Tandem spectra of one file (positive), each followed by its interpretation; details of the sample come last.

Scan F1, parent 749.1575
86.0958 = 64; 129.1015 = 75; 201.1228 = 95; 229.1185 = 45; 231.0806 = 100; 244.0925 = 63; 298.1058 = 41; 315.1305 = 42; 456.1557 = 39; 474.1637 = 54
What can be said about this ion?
Small ions: 86.0958 C5H12N+. Possible markers: 86.0958 (leucine or isoleucine immonium). No formula scored well. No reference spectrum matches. tR 6.3 min.

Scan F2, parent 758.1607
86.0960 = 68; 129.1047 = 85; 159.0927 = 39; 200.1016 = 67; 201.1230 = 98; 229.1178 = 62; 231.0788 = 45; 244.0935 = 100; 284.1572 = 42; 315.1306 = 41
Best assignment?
Small ions: 86.0960 C5H12N+. Possible markers: 86.0960 (leucine or isoleucine immonium). No formula scored well. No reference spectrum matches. tR 6.3 min.

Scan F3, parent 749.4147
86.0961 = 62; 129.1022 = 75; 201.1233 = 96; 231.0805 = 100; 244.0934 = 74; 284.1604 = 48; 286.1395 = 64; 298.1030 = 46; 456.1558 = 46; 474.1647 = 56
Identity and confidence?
Small ions: 129.1022 C6H13N2O+, 86.0961 C5H12N+. Possible markers: 86.0961 (leucine or isoleucine immonium). No formula scored well. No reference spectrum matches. tR 6.4 min.

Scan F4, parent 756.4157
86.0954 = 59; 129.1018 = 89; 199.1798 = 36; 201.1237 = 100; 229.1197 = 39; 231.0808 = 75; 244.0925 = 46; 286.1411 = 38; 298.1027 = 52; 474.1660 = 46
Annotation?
Small ions: 129.1018 C6H13N2O+. No formula scored well. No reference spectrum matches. tR 6.5 min.

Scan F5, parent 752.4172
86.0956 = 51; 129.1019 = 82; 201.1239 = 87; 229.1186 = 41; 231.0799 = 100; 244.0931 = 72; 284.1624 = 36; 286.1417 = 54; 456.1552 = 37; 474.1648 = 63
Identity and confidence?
Small ions: 129.1019 C6H13N2O+. No formula scored well. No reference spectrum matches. tR 6.7 min.

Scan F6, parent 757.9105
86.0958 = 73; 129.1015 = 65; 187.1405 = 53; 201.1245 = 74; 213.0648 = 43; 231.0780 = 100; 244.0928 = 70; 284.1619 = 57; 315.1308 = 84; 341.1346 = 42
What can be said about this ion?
Small ions: 86.0958 C5H12N+. Possible markers: 86.0958 (leucine or isoleucine immonium). No formula scored well. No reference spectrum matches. tR 6.8 min.

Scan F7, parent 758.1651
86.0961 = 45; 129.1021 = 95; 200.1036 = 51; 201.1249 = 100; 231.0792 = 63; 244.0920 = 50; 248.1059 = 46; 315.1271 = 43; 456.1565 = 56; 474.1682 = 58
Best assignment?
Small ions: 129.1021 C6H13N2O+, 86.0961 C5H12N+. Possible markers: 86.0961 (leucine or isoleucine immonium). No formula scored well. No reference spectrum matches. tR 6.9 min.

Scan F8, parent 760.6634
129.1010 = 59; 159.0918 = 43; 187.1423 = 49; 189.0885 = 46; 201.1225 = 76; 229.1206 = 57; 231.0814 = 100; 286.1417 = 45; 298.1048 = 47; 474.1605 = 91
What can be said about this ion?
Small ions: 159.0918 C10H11N2+. Possible markers: 159.0918 (tryptophan immonium). No formula scored well. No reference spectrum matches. tR 7.1 min.

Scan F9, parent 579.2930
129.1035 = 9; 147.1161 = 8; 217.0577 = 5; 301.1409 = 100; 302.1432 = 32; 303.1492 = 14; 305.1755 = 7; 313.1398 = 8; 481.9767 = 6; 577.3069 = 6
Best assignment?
Ion formula probably C32H44NaO8+. (p = 0.80). tR 7.2 min.
Annotated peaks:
  147.1161 C11H15+
  301.1409 C16H22NaO4+
  313.1398 C17H22NaO4+

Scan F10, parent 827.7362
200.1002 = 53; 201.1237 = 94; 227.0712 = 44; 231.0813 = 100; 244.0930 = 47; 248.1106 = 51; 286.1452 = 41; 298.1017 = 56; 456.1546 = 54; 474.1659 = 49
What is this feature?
No formula scored well. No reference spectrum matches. tR 7.2 min.

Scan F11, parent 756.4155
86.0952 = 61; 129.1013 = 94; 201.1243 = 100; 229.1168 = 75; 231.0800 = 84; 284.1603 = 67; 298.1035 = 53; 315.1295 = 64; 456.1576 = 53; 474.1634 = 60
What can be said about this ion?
No formula scored well. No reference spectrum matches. tR 7.6 min.

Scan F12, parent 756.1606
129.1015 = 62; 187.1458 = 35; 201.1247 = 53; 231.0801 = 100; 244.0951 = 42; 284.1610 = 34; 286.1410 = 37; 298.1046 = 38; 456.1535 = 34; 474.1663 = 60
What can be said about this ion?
Small ions: 129.1015 C6H13N2O+. No formula scored well. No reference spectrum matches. tR 7.6 min.

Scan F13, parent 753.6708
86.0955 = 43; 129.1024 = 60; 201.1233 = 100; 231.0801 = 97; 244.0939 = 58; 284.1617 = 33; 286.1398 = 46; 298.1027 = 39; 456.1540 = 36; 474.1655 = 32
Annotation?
Small ions: 129.1024 C6H13N2O+. No formula scored well. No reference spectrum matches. tR 7.7 min.

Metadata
Mass spectrometer: maXis
Study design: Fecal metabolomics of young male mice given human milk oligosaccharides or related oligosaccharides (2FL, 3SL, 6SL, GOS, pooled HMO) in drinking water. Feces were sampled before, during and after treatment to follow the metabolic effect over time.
Sample metadata: method: C18 reverse phase, positive ESI LC-MS/MS; run type: blank
MassIVE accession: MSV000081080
